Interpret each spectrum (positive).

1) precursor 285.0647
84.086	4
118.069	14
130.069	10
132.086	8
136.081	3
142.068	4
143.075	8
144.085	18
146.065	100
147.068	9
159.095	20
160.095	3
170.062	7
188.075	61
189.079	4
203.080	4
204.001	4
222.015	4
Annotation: Tentative composition C11H14N2O5P+. Some main peaks are unassigned, so the spectrum may be mixed. Eluted at 74 s.

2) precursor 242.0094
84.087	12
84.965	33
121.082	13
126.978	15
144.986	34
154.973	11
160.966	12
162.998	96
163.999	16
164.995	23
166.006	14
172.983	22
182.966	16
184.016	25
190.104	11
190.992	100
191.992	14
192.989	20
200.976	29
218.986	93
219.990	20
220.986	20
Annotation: Likely inorganic or metal-containing ion. Estimated probability 0.80. Eluted at 16 s.

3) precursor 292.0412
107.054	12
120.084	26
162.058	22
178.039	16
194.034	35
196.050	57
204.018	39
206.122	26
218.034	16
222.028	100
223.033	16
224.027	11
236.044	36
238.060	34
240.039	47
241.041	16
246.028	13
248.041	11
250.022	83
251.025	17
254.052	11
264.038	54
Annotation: Likely metal adduct ion. Estimated probability 0.63. Eluted at 42 s.

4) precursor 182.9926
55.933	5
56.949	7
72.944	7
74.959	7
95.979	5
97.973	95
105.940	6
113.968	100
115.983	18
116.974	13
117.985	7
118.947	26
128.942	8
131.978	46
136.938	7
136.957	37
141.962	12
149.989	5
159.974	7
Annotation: Likely inorganic or metal-containing ion. Estimated probability 0.80. Eluted at 12 s.

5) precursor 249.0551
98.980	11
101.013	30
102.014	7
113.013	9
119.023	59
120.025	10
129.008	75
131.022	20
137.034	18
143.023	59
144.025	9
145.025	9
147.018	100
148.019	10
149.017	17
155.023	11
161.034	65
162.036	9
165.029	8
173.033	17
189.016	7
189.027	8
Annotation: Tentative formulas, best first: C8H13N2O5S+, score 0.28. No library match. Eluted at 17 s.

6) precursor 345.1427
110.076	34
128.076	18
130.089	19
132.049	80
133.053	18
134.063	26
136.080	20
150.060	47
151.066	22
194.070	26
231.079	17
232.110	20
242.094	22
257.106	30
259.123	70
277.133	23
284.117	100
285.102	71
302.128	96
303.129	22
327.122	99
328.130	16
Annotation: Tentative composition C18H21N2O5+. A better scan would help confirm this. Eluted at 147 s.

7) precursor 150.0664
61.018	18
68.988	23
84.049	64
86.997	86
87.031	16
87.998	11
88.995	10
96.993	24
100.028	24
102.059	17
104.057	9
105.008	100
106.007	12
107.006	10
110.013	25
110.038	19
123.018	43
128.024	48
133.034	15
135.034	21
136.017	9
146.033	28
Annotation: Precursor loses C2H7N to 105.008. No confident formula. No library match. Eluted at 22 s.

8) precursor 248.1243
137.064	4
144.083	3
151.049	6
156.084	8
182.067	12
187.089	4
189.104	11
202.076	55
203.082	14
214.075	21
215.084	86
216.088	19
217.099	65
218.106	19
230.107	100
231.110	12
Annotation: Likely metal adduct ion. Estimated probability 0.51. Eluted at 153 s.

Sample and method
Source: Mus musculus
Mass spectrometer: impact
Time: day 21 post-infection
Material: feces
Extract: 50% methanol
Treatment: Trypanosoma cruzi infection (CL+Luc)
Method: LC-MS C18 positive ESI, maXis Impact
Latitude and longitude as deposited: 32.84 N, 117.26 W
Health: Chagas disease (infected)
Infection phase: post
Accession: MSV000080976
